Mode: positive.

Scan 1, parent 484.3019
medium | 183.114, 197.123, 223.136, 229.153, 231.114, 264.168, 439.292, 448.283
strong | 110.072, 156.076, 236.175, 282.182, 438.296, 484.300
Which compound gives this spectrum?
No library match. Formula: undetermined. Neutral losses: CH2O2 to 438.296. Low-mass fragments fit 110.072 C5H8N3+. Commonly read as 110.072 (histidine immonium), though other structures fit. Eluted at 208 s.

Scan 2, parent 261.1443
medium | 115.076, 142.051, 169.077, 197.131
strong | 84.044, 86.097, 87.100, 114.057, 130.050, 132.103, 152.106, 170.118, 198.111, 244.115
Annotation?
Ion C11H21N2O5+, likely [M+H]+ of C11H20N2O5; structure open. A better scan would help confirm this. Eluted at 49 s.
Ranked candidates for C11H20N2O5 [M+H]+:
- gamma-Glutamylleucine, CC(C)CC(NC(=O)CCC(N)C(=O)O)C(=O)O: 16%
- gamma-Glu-Ile, CCC(C)C(NC(=O)CCC(N)C(=O)O)C(=O)O: 16%
- CC(C)CC(NC(CCC(N)=O)C(=O)O)C(=O)O: 4%
- other: 64%
Peak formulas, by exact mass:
- m/z 198.111 C10H16NO3+
- m/z 170.118 C9H16NO2+
- m/z 152.106 C9H14NO+
- m/z 130.050 C5H8NO3+
- m/z 115.076 C6H11O2+
- m/z 86.097 C5H12N+
- m/z 84.044 C4H6NO+

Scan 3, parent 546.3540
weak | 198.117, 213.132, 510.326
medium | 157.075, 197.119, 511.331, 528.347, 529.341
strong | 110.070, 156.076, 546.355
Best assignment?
Ion C30H48N3O6+, likely [M+H]+ of C30H47N3O6; structure open. A better scan would help confirm this. Eluted at 239 s.
Peak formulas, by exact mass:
- m/z 546.355 precursor
- m/z 157.075 C10H9N2+
- m/z 156.076 C6H10N3O2+
- m/z 110.070 C5H8N3+

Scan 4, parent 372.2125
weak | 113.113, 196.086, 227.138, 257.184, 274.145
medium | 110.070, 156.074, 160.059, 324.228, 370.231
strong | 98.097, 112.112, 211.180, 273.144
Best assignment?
Tentative composition C17H30N3O6+. This ion alone may not settle the call. Eluted at 169 s.
Peak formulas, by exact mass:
- m/z 273.144 C12H21N2O5+
- m/z 227.138 C11H19N2O3+
- m/z 211.180 C12H23N2O+
- m/z 112.112 C7H14N+
- m/z 98.097 C6H12N+

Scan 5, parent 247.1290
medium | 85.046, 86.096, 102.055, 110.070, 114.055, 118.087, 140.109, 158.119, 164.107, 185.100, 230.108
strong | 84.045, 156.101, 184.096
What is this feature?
Ion C10H19N2O5+, likely [M+H]+ of C10H18N2O5; structure open. Likely class: Carboxylic acids and derivatives. Eluted at 25 s.
Ranked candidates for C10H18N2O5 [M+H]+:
- gamma-glutamylvaline, CC(C)C(NC(=O)CCC(N)C(=O)O)C(=O)O: 36%
- 2-amino-5-[[(1S)-1-carboxybutyl]amino]-5-oxopentanoic acid, CCCC(NC(=O)CCC(N)C(=O)O)C(=O)O: 11%
- other: 53%
Peak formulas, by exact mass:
- m/z 184.096 C9H14NO3+
- m/z 118.087 C5H12NO2+
- m/z 114.055 C5H8NO2+
- m/z 102.055 C4H8NO2+
- m/z 86.096 C5H12N+
- m/z 84.045 C4H6NO+

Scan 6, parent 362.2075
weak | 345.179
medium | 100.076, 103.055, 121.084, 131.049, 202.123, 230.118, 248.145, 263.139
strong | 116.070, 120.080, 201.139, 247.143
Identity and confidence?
Tentatively Val-Phe-Pro, CC(C)C(N)C(=O)NC(Cc1ccccc1)C(=O)N1CCCC1C(=O)O or a related isomer (C19H27N3O4, [M+H]+). Eluted at 175 s.
Ranked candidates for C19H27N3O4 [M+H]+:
- Val-Phe-Pro, CC(C)C(N)C(=O)NC(Cc1ccccc1)C(=O)N1CCCC1C(=O)O: 7%
- Phe-Val-Pro, CC(C)C(NC(=O)C(N)Cc1ccccc1)C(=O)N1CCCC1C(=O)O: 5%
- other: 88%
Peak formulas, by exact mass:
- m/z 263.139 C14H19N2O3+
- m/z 247.143 C14H19N2O2+
- m/z 230.118 C14H16NO2+
- m/z 202.123 C13H16NO+
- m/z 201.139 C13H17N2+
- m/z 131.049 C9H7O+
- m/z 120.080 C8H10N+
- m/z 116.070 C5H10NO2+
- m/z 103.055 C8H7+
- m/z 100.076 C5H10NO+

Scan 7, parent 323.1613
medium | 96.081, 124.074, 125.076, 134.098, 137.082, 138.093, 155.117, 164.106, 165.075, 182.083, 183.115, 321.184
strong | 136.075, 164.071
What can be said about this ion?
Tentative composition C16H23N2O5+. A better scan would help confirm this. Eluted at 187 s.
Peak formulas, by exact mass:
- m/z 164.106 C10H14NO+
- m/z 164.071 C9H10NO2+
- m/z 155.117 C8H15N2O+
- m/z 136.075 C8H10NO+
- m/z 96.081 C6H10N+

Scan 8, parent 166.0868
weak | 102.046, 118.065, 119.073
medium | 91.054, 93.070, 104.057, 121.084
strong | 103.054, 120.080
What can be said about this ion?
Tentatively Phenylalanine, NC(Cc1ccccc1)C(=O)O (C9H11NO2, [M+H]+). Eluted at 28 s.
Ranked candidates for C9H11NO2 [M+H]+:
- Phenylalanine, NC(Cc1ccccc1)C(=O)O: 67%
- other: 33%
Peak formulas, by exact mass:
- m/z 120.080 C8H10N+
- m/z 103.054 C8H7+
- m/z 93.070 C7H9+
- m/z 91.054 C7H7+

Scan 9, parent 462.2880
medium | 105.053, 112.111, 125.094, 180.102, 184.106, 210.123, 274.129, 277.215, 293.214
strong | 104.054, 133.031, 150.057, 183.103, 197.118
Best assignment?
Tentative composition C23H44NO6S+. A better scan would help confirm this. Eluted at 226 s.
Peak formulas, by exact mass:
- m/z 293.214 C15H33O3S+
- m/z 274.129 C12H20NO6+
- m/z 197.118 C11H17O3+
- m/z 180.102 C10H14NO2+
- m/z 150.057 C5H12NO2S+
- m/z 133.031 C5H9O2S+
- m/z 112.111 C7H14N+

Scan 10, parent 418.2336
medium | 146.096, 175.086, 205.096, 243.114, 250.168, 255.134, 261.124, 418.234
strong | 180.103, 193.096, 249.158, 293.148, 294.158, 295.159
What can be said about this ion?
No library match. Formula: undetermined. Low-mass fragments fit 146.096 C10H12N+. Eluted at 213 s.

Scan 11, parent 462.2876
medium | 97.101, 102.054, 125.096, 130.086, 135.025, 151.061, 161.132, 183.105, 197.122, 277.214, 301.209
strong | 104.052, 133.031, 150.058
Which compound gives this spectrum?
Tentative composition C23H44NO6S+. Eluted at 234 s.
Peak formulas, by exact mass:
- m/z 161.132 C12H17+
- m/z 150.058 C5H12NO2S+
- m/z 135.025 C8H7S+
- m/z 133.031 C5H9O2S+
- m/z 130.086 C6H12NO2+
- m/z 125.096 C8H13O+
- m/z 104.052 C4H10NS+
- m/z 102.054 C4H8NO2+
- m/z 97.101 C7H13+

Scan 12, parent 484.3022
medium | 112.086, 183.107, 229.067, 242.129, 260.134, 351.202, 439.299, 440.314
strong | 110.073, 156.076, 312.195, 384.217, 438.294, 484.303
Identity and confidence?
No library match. Formula: undetermined. Low-mass fragments fit 112.086 C5H10N3+. Eluted at 220 s.

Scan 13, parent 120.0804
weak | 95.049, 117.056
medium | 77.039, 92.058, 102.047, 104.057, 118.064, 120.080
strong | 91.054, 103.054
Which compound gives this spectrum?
Composition C8H10N+; not identified further. A better scan would help confirm this. Eluted at 27 s.
Peak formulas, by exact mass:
- m/z 120.080 precursor
- m/z 103.054 C8H7+
- m/z 102.047 C8H6+•
- m/z 91.054 C7H7+
- m/z 77.039 C6H5+

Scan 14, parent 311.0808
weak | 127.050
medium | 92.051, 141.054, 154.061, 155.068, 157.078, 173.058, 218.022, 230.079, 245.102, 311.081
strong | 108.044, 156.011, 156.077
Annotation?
Likely Sulfadimethoxine, COc1cc(NS(=O)(=O)c2ccc(N)cc2)nc(OC)n1 (C12H14N4O4S, [M+H]+). Eluted at 229 s.
Ranked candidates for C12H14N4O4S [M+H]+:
- Sulfadimethoxine, COc1cc(NS(=O)(=O)c2ccc(N)cc2)nc(OC)n1: 78%
- sulphamoprine, COc1cc(OC)nc(NS(=O)(=O)c2ccc(N)cc2)n1: 9%
- Sulfadoxine, COc1ncnc(NS(=O)(=O)c2ccc(N)cc2)c1OC: 5%
- other: 8%
Peak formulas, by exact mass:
- m/z 311.081 precursor
- m/z 230.079 C11H10N4O2+•
- m/z 218.022 C6H8N3O4S+ from *S(=O)(=O)Nc1cc(OC)nc(OC)n1
- m/z 173.058 C9H7N3O+•
- m/z 156.077 C6H10N3O2+ from *Nc1cc(OC)nc(OC)n1
- m/z 156.011 C6H6NO2S+ from *S(=O)(=O)c1ccc(N)cc1
- m/z 154.061 C6H8N3O2+ from *Nc1cc(OC)nc(OC)n1
- m/z 141.054 C7H9O3+
- m/z 127.050 C5H7N2O2+
- m/z 108.044 C6H6NO+

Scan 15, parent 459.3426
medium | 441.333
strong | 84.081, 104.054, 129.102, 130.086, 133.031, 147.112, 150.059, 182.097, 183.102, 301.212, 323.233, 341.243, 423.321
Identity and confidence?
Ion C24H47N2O6+, likely [M+H]+ of C24H46N2O6; structure open. Eluted at 232 s.
Peak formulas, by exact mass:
- m/z 441.333 C24H45N2O5+
- m/z 423.321 C24H43N2O4+
- m/z 341.243 C18H33N2O4+
- m/z 301.212 C15H29N2O4+
- m/z 182.097 C13H12N+
- m/z 147.112 C6H15N2O2+
- m/z 130.086 C6H12NO2+
- m/z 129.102 C6H13N2O+
- m/z 84.081 C5H10N+

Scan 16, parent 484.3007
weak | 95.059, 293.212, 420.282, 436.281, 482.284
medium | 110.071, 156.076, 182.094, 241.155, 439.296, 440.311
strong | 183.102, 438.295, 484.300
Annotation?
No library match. Formula: undetermined. Neutral losses: CO2 to 440.311, CH2O2 to 438.295. Low-mass fragments fit 156.076 C6H10N3O2+, 110.071 C5H8N3+. Commonly read as 110.071 (histidine immonium), though other structures fit. Eluted at 226 s.

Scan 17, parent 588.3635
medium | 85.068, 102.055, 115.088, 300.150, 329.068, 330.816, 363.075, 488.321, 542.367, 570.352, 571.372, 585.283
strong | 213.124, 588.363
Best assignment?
Composition C32H50N3O7+; not identified further. A better scan would help confirm this. Eluted at 241 s.

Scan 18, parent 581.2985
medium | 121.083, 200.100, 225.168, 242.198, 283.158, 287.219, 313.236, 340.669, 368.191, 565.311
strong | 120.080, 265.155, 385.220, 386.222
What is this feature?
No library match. Formula: undetermined. Low-mass fragments fit 120.080 C8H10N+. Commonly read as 120.080 (phenylalanine immonium), though other structures fit. Eluted at 200 s.

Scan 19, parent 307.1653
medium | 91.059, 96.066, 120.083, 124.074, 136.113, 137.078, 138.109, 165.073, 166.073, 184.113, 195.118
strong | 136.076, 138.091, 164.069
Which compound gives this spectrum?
Tentative composition C16H23N2O4+. Eluted at 198 s.
Peak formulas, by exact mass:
- m/z 138.091 C8H12NO+
- m/z 136.113 C9H14N+
- m/z 136.076 C8H10NO+

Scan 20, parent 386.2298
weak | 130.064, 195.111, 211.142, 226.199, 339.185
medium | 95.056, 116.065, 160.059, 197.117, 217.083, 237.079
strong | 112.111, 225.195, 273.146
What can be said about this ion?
Tentative composition C18H32N3O6+. A better scan would help confirm this. Eluted at 194 s.
Peak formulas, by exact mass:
- m/z 273.146 C15H19N3O2+•
- m/z 225.195 C13H25N2O+
- m/z 217.083 C8H13N2O5+
- m/z 197.117 C11H17O3+
- m/z 130.064 C9H8N+
- m/z 112.111 C7H14N+

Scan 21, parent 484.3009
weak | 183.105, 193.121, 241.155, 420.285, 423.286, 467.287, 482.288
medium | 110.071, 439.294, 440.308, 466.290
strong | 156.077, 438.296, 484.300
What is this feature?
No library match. Candidate ion formulas, none certain: C24H42N3O7+ (68% of fragment height). Top candidate: [M+H]+ of C24H41N3O7. Under C24H42N3O7+: assigned ions: 466.290 C24H40N3O6+, 438.296 C23H40N3O5+, 423.286 C23H39N2O5+, 420.285 C23H38N3O4+, 241.155 C12H21N2O3+, 193.121 C12H17O2+, 156.077 C6H10N3O2+, 110.071 C5H8N3+. Neutral losses: H2O to 466.290, CH2O2 to 438.296, CH2O2 + H2O to 420.285. Eluted at 228 s.

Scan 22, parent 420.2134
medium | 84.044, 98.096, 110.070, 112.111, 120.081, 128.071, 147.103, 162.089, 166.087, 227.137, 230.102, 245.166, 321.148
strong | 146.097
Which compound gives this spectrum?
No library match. Formula: undetermined. Low-mass fragments fit 146.097 C10H12N+, 128.071 C6H10NO2+, 120.081 C8H10N+, 98.096 C6H12N+, 84.044 C4H6NO+. Eluted at 197 s.

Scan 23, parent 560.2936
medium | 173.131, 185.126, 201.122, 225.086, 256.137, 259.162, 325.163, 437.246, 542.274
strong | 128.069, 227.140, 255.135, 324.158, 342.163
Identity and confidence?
Ion C24H42N5O10+, likely [M+H]+ of C24H41N5O10; structure open. Eluted at 159 s.

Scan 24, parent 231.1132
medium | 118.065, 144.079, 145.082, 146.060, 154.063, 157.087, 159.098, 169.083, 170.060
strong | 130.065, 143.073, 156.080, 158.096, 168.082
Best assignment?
[M+H]+ of C13H14N2O2; probably Tetrahydroharman-3-carboxylic acid, CC1NC(C(=O)O)Cc2c1[nH]c1ccccc21 or a near isomer. Eluted at 99 s.
Ranked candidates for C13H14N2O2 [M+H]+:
- Tetrahydroharman-3-carboxylic acid, CC1NC(C(=O)O)Cc2c1[nH]c1ccccc21: 50%
- other: 50%
Peak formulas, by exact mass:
- m/z 170.060 C11H8NO+
- m/z 158.096 C11H12N+
- m/z 156.080 C11H10N+
- m/z 146.060 C9H8NO+
- m/z 143.073 C10H9N+•
- m/z 130.065 C9H8N+
- m/z 118.065 C8H8N+

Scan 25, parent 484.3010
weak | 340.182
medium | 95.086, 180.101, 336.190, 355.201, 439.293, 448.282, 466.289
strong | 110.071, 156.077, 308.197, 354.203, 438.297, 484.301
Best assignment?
Tentative composition C24H42N3O7+. Eluted at 214 s.
Peak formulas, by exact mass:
- m/z 484.301 precursor
- m/z 466.289 C24H40N3O6+
- m/z 448.282 C24H38N3O5+
- m/z 438.297 C23H40N3O5+
- m/z 355.201 C21H27N2O3+
- m/z 354.203 C17H28N3O5+
- m/z 180.101 C10H14NO2+
- m/z 156.077 C6H10N3O2+
- m/z 110.071 C5H8N3+
- m/z 95.086 C7H11+

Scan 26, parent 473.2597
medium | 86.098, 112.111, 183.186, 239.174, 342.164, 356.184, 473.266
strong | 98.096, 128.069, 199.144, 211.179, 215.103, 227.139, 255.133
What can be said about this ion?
Tentative composition C21H37N4O8+. Eluted at 177 s.
Peak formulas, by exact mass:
- m/z 255.133 C12H19N2O4+
- m/z 239.174 C13H23N2O2+
- m/z 227.139 C11H19N2O3+
- m/z 215.103 C9H15N2O4+
- m/z 211.179 C12H23N2O+
- m/z 199.144 C10H19N2O2+
- m/z 98.096 C6H12N+

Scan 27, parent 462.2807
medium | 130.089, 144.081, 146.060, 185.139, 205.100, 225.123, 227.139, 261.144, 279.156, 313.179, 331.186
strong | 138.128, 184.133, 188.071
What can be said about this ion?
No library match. Formula: undetermined. Low-mass fragments fit 144.081 C10H10N+, 138.128 C9H16N+. Eluted at 53 s.

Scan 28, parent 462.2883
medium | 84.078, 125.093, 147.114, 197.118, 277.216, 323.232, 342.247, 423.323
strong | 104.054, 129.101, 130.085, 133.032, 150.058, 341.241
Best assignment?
Tentative composition C23H44NO6S+. A better scan would help confirm this. Eluted at 229 s.
Peak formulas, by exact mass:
- m/z 277.216 C18H29O2+
- m/z 150.058 C5H12NO2S+
- m/z 133.032 C5H9O2S+
- m/z 130.085 C6H12NO2+
- m/z 104.054 C4H10NS+

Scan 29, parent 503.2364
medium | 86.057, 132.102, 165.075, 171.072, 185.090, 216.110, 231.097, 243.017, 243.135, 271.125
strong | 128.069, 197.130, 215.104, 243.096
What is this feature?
Tentative composition C21H35N4O10+. A better scan would help confirm this. Eluted at 134 s.

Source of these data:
Organism: Mus musculus
Acquired on: impact
Extract: methanol-water (1:1)
Health: healthy
Method: C18 RP-UHPLC, Bruker Maxis Impact, positive ESI
Material: caecum tissue
Project: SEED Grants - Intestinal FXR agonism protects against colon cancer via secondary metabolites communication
Keywords: SEED Grants, Mouse, GNPS, Metabolomics
Repository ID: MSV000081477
